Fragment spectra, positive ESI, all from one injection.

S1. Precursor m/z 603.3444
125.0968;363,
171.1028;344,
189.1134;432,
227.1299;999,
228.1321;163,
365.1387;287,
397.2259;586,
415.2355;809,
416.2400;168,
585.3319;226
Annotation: Ion formula probably C30H51O12+. RT 348 s.
Peaks: m/z 125.0968 C8H13O+ | m/z 171.1028 C9H15O3+ | m/z 189.1134 C9H17O4+ | m/z 227.1299 C12H19O4+ | m/z 397.2259 C21H33O7+ | m/z 415.2355 C21H35O8+ loss of C9H16O4 | m/z 585.3319 C30H49O11+ loss of H2O

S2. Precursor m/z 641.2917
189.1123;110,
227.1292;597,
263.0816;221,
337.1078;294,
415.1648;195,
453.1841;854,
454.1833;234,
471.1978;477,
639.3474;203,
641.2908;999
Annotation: Ranked ion formulas (unconfirmed): C28H50O14P+ (95% of fragment height). RT 349 s.

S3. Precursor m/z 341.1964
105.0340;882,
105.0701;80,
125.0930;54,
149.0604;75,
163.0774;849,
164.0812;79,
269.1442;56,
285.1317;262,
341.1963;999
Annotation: Neutral losses: C4H8 to 285.1317. Ranked ion formulas (unconfirmed): C19H25N4O2+ (94% of fragment height). RT 353 s.

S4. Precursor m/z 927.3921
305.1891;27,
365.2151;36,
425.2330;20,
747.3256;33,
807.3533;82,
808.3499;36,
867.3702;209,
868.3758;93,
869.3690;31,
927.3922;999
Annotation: Neutral losses: C2H4O2 to 867.3702, C6H12O6 to 747.3256. RT 353 s.

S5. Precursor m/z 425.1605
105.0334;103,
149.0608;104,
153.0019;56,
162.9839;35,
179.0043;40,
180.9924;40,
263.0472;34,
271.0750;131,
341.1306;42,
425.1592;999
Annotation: Ranked ion formulas (unconfirmed): C16H29N2O9S+ (100% of fragment height). RT 368 s.

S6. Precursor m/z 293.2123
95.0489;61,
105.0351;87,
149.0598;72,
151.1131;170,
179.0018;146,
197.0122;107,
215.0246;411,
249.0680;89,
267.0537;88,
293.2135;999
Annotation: Ion formula probably C18H29O3+. A better scan would help confirm this. RT 376 s.

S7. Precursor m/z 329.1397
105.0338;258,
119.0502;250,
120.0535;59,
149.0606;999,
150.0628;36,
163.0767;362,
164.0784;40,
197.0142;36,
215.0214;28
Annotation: Tentatively 2-(2-benzoyloxyethoxy)ethyl 4-methylbenzoate, Cc1ccc(C(=O)OCCOCCOC(=O)c2ccccc2)cc1 (C19H20O5, [M+H]+). Class: Benzene and substituted derivatives. (p = 0.61). RT 383 s.
Peaks: m/z 105.0338 C7H5O+ | m/z 119.0502 C8H7O+ | m/z 149.0606 C9H9O2+ loss of C10H12O3 | m/z 163.0767 C10H11O2+ loss of C9H10O3
Structure candidates for C19H20O5 [M+H]+, most likely first: 2-(2-benzoyloxyethoxy)ethyl 4-methylbenzoate, Cc1ccc(C(=O)OCCOCCOC(=O)c2ccccc2)cc1, p=0.61 | none of these, p=0.39

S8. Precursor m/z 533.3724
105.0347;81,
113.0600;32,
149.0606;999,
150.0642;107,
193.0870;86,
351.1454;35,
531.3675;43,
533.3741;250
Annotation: Ion formula probably C26H54NaO9+. Another ion of the same compound would help confirm this. (p = 0.52). RT 385 s.
Peaks: m/z 105.0347 C7H5O+ | m/z 149.0606 C9H9O2+ | m/z 193.0870 C11H13O3+

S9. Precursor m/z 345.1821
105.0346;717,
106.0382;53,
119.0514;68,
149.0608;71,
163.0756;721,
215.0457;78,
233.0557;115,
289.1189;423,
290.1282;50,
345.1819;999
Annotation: Ion C15H31NaO5P+, likely [M+Na]+ of C15H31O5P; structure open. A better scan would help confirm this. (p = 0.71). RT 386 s.
Peaks: m/z 105.0346 C7H5O+ | m/z 149.0608 C9H9O2+ loss of C6H22NaO3P | m/z 163.0756 C10H11O2+ loss of C5H20NaO3P | m/z 215.0457 C7H13NaO4P+ loss of C8H18O | m/z 233.0557 C7H15NaO5P+ loss of C8H16 | m/z 289.1189 C11H23NaO5P+ loss of C4H8 | m/z 345.1819 C15H31NaO5P+ (precursor)
Structure candidates for C15H31O5P [M+Na]+, most likely first: butyl 3-dibutoxyphosphorylpropanoate, CCCCOC(=O)CCP(=O)(OCCCC)OCCCC, p=0.33 | butyl 2-dibutoxyphosphorylpropanoate, CCCCOC(=O)C(C)P(=O)(OCCCC)OCCCC, p=0.05 | none of these, p=0.62

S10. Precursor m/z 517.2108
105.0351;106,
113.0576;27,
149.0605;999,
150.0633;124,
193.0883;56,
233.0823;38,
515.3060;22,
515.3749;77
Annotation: Ion formula probably C27H33O10+. Another ion of the same compound would help confirm this. (p = 0.84). RT 388 s.
Peaks: m/z 105.0351 C7H5O+ | m/z 149.0605 C9H9O2+ | m/z 193.0883 C11H13O3+

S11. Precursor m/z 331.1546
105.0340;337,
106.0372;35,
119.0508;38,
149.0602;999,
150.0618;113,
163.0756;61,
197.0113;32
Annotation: Ion formula probably C19H23O5+. This spectrum alone may not be enough to confirm it. (p = 0.61). RT 390 s.
Peaks: m/z 105.0340 C7H5O+ | m/z 149.0602 C9H9O2+ loss of C10H14O3 | m/z 163.0756 C10H11O2+ loss of C9H12O3

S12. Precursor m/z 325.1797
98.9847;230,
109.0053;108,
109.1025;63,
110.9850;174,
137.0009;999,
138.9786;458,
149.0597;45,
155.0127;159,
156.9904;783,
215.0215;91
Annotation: Ion C14H30O6P+, likely [M+H]+ of C14H29O6P; structure open. (p = 0.75). RT 391 s.
Peaks: m/z 98.9847 H4O4P+ | m/z 109.0053 C2H6O3P+ | m/z 109.1025 C8H13+ | m/z 110.9850 CH4O4P+ | m/z 137.0009 C3H6O4P+ loss of C11H24O2 | m/z 138.9786 C2H4O5P+ loss of C12H26O | m/z 149.0597 C9H9O2+ loss of C5H21O4P | m/z 156.9904 C2H6O6P+ loss of C12H24
Structure candidates for C14H29O6P [M+H]+, most likely first: CCCCOC(=O)COP(=O)(OCCCC)OCCCC (in silico), p=0.10 | none of these, p=0.90

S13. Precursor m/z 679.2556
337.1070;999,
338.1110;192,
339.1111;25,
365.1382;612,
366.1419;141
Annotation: Ion formula probably C38H40NaO10+. Another ion of the same compound would help confirm this. (p = 0.58). RT 392 s.

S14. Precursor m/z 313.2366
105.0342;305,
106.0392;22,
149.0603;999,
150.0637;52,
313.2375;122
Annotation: Ion formula probably C18H33O4+. This spectrum alone may not be enough to confirm it. (p = 0.59). RT 392 s.
Peaks: m/z 105.0342 C7H5O+ | m/z 149.0603 C9H9O2+ loss of C9H24O2 | m/z 313.2375 C18H33O4+ (precursor)

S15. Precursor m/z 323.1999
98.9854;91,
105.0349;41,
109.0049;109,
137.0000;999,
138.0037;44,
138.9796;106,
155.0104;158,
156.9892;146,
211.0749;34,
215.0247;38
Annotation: Ion C15H32O5P+, likely [M+H]+ of C15H31O5P; structure open. (p = 0.78). RT 393 s.
Peaks: m/z 98.9854 H4O4P+ | m/z 105.0349 C7H5O+ | m/z 109.0049 C2H6O3P+ | m/z 137.0000 C3H6O4P+ loss of C12H26O | m/z 138.9796 C2H4O5P+ loss of C13H28 | m/z 155.0104 C3H8O5P+ loss of C12H24
Structure candidates for C15H31O5P [M+H]+, most likely first: butyl 3-dibutoxyphosphorylpropanoate, CCCCOC(=O)CCP(=O)(OCCCC)OCCCC, p=0.49 | none of these, p=0.51

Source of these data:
Species: Homo sapiens
Mass spectrometer: maXis
Preparation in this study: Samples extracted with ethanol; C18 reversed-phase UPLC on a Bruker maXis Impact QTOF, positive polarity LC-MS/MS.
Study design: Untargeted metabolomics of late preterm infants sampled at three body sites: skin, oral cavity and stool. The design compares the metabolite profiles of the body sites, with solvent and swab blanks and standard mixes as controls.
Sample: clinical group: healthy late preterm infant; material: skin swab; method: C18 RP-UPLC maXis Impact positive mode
